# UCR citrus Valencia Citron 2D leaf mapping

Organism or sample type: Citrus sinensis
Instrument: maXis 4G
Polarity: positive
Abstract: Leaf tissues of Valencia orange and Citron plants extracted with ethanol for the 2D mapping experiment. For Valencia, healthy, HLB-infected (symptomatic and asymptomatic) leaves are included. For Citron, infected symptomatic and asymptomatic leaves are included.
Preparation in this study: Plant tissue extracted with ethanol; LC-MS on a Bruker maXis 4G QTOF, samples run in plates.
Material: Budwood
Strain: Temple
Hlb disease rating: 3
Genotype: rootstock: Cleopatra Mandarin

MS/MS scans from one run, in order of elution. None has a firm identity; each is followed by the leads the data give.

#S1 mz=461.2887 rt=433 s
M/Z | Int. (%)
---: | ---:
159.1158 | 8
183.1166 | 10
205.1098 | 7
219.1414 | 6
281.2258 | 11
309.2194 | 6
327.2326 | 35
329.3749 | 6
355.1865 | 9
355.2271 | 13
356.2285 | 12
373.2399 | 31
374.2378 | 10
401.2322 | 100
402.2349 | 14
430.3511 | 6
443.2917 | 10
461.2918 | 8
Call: Best ion formula, uncertain: C27H41O6+. (p = 0.63).
Peak formulas, by exact mass: 159.1158: C12H15+; 183.1166: C14H15+; 281.2258: C21H29+; 309.2194: C22H29O+; 327.2326: C22H31O2+; 355.2271: C23H31O3+; 401.2322: C24H33O5+; 461.2918: precursor

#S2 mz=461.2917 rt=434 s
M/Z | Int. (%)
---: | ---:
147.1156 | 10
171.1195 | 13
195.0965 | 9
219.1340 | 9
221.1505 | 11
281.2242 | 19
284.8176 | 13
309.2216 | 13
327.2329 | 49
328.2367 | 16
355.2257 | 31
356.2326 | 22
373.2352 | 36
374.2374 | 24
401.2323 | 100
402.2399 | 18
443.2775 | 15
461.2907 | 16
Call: Ion formula C27H41O6+; adduct and structure open. A better scan would help confirm this. (p = 0.91).
Peak formulas, by exact mass: 147.1156: C11H15+; 281.2242: C21H29+; 309.2216: C22H29O+; 327.2329: C22H31O2+; 355.2257: C23H31O3+; 373.2352: C23H33O4+; 401.2323: C24H33O5+; 443.2775: C27H39O5+; 461.2907: precursor

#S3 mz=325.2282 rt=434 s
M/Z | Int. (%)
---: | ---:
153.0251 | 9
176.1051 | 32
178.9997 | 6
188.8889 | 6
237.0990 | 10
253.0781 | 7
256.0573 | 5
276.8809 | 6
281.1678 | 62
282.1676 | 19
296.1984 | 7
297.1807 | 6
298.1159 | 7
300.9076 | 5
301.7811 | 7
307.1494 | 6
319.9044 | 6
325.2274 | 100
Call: Best ion formula, uncertain: C21H29N2O+. A better scan would help confirm this.

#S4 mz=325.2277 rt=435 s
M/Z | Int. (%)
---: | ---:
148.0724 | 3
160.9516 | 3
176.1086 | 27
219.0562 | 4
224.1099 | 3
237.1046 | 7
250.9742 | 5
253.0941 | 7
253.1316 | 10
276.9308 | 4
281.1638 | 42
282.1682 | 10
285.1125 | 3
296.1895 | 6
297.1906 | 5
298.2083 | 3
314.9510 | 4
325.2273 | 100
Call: Best ion formula, uncertain: C21H29N2O+.

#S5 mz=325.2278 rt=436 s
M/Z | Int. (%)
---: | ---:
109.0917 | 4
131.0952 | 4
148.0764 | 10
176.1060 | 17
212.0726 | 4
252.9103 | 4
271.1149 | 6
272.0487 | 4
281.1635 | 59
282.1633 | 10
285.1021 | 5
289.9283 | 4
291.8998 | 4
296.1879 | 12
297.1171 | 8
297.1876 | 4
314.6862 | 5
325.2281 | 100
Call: Best ion formula, uncertain: C21H29N2O+. Likely class: Benzene and substituted derivatives. (p = 0.84).
Peak formulas, by exact mass: 148.0764: C9H10NO+; 176.1060: C11H14NO+; 281.1635: C18H21N2O+; 325.2281: precursor

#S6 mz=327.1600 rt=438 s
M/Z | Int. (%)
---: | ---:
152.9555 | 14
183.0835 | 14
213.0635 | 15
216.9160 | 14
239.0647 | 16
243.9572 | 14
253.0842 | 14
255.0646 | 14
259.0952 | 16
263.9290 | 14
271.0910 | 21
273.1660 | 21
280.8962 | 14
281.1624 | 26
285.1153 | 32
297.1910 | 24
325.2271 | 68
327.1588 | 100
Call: Ion formula C20H23O4+; adduct and structure open. A better scan would help confirm this. Some main peaks are unassigned, so the spectrum may be mixed.

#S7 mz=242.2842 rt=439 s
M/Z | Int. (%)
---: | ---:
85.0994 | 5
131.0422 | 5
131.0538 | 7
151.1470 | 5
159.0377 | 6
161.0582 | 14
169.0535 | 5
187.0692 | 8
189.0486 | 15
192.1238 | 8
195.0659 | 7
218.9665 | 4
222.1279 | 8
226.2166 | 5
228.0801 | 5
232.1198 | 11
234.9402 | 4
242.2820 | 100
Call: Best ion formula, uncertain: C16H36N+.

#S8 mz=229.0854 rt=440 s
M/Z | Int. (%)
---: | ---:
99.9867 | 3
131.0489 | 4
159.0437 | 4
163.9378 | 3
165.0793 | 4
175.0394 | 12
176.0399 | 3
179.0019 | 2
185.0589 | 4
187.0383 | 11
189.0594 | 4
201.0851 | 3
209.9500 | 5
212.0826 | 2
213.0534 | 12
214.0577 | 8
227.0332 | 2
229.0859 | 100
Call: Ion formula C14H13O3+; adduct and structure open.

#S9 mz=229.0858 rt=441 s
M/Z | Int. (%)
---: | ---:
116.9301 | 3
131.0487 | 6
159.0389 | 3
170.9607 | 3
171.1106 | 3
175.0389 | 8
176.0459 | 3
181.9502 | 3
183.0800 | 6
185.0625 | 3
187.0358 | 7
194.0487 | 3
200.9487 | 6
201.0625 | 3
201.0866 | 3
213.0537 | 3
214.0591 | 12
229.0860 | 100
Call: Best ion formula, uncertain: C14H13O3+.

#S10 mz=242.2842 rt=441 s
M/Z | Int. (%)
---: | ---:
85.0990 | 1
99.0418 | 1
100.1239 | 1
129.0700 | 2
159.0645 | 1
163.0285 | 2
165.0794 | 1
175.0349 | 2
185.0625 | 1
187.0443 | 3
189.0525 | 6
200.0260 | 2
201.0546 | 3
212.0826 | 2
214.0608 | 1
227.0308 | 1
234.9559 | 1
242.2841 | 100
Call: Best ion formula, uncertain: C16H36N+.

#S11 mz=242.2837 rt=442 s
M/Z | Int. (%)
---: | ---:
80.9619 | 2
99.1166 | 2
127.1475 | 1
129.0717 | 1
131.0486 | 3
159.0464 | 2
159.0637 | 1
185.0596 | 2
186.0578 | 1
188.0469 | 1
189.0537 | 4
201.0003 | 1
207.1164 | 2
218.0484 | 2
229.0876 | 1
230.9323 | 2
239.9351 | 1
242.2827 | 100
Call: Best ion formula, uncertain: C16H36N+.

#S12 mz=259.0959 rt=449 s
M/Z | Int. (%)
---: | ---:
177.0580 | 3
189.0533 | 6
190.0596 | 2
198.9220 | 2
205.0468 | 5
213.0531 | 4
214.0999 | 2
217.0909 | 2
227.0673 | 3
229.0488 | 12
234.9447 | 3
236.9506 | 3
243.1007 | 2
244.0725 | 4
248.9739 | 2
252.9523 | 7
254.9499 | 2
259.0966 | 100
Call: Best ion formula, uncertain: C15H15O4+.

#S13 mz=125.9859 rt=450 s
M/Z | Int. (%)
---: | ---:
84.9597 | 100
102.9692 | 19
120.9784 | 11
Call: Probably not a sample metabolite as such: calcium adduct ion, CaC3H4NO2+. (p = 0.65)

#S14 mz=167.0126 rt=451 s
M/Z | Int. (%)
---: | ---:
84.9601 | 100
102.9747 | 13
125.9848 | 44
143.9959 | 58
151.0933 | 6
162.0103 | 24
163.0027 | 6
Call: Reads as inorganic or metal-containing ion. (p = 0.80)

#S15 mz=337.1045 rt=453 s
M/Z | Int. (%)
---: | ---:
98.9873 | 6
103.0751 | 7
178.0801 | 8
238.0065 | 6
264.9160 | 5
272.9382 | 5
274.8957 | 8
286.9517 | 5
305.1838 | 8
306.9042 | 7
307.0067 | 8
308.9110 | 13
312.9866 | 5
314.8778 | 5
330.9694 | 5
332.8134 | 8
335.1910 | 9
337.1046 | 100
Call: Ion formula C18H18NaO5+; adduct and structure open. This ion alone may not settle the call.

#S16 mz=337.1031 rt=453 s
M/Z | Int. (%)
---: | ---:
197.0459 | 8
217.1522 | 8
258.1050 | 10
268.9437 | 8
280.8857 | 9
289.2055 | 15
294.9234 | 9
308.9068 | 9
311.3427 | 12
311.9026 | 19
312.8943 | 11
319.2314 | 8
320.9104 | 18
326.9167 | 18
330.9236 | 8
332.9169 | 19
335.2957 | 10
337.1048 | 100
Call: Best ion formula, uncertain: C18H18NaO5+. This ion alone may not settle the call. Some main peaks are unassigned, so the spectrum may be mixed.

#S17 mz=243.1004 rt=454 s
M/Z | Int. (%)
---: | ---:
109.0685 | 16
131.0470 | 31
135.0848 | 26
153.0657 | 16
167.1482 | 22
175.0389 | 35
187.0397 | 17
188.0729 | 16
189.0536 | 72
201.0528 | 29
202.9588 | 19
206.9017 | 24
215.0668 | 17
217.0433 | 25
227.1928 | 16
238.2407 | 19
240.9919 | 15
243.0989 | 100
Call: Ion formula C15H15O3+; adduct and structure open. A better scan would help confirm this.

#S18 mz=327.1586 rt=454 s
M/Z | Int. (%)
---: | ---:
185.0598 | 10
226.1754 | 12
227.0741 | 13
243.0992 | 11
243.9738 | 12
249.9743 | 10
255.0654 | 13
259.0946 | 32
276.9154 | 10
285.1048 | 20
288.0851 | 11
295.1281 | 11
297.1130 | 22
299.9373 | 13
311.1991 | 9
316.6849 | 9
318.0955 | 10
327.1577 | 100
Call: C20H23O4+; most likely C20H22O4 as [M+H]+. No structure assigned.

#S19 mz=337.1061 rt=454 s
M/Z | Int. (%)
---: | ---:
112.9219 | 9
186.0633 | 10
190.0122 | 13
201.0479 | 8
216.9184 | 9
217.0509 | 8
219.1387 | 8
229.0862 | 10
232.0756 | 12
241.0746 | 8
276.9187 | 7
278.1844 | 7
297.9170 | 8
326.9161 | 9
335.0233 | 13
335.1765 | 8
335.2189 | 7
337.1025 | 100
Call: Best ion formula, uncertain: C18H18NaO5+. This ion alone may not settle the call.

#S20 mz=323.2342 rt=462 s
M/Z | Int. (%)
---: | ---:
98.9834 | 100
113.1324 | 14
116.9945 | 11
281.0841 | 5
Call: C16H36O4P+; most likely C16H35O4P as [M+H]+. No structure assigned. Likely class: Organic phosphoric acids and derivatives. A better scan would help confirm this. (p = 0.92).
Peak formulas, by exact mass: 98.9834: H4O4P+; 113.1324: C8H17+
Candidates for C16H35O4P [M+H]+, with the chance of each: Bis(2-ethylhexyl) phosphate, CCCCC(CC)COP(=O)(O)OCC(CC)CCCC: 0.27; something else: 0.73

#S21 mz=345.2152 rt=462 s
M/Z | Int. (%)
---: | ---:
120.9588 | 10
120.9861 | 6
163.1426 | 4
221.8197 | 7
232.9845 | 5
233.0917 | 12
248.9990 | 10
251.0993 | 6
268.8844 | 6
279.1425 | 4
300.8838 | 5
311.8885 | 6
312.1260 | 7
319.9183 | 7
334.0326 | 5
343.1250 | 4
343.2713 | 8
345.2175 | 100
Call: Best ion formula, uncertain: C16H35NaO4P+. A better scan would help confirm this.

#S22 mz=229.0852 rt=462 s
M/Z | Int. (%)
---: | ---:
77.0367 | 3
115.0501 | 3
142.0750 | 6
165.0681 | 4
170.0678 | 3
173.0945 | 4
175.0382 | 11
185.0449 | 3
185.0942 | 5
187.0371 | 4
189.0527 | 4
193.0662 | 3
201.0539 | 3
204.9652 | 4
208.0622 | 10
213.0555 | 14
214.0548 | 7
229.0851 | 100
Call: Best ion formula, uncertain: C14H13O3+.

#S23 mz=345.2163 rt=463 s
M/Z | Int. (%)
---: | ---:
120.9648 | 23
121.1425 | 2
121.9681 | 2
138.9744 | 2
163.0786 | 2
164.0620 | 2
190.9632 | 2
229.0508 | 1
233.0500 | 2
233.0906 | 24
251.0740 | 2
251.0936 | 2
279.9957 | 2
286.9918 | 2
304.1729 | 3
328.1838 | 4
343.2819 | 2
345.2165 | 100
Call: Best ion formula, uncertain: C16H35NaO4P+.

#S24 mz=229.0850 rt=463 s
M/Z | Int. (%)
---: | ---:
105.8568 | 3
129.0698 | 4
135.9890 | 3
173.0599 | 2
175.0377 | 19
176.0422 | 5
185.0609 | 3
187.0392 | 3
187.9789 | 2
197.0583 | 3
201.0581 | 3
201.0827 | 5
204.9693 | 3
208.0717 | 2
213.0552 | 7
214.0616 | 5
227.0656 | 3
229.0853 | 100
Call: Best ion formula, uncertain: C14H13O3+. (p = 0.87).
Peak formulas, by exact mass: 129.0698: C10H9+; 173.0599: C11H9O2+; 175.0377: C10H7O3+; 187.0392: C11H7O3+; 197.0583: C13H9O2+; 213.0552: C13H9O3+; 229.0853: precursor
Candidates, with the chance of each: Marmesin, CC(C)(O)C1Cc2cc3ccc(=O)oc3cc2O1 as [M+H-H2O]+: 0.25; Seselin, CC1(C)C=Cc2c(ccc3ccc(=O)oc23)O1 as [M+H]+: 0.09; something else: 0.66

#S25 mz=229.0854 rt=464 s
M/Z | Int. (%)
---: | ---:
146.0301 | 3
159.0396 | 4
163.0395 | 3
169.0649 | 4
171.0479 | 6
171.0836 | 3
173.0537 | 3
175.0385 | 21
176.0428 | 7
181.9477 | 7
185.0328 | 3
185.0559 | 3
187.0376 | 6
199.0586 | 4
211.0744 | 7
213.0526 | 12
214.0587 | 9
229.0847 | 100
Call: Ion formula C14H13O3+; adduct and structure open.
